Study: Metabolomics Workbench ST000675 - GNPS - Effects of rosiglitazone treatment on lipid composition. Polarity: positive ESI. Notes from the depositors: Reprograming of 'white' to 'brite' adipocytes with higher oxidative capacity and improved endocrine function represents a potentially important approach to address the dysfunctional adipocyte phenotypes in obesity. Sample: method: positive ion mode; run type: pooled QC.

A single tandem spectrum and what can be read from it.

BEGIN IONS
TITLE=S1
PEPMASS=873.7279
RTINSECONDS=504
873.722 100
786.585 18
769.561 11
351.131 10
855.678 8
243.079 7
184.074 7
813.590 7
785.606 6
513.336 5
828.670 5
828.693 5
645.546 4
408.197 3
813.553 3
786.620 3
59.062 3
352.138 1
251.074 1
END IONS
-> Losses from the precursor: C2H7N to 828.670. Small ions: 59.062 C2H7N2+.
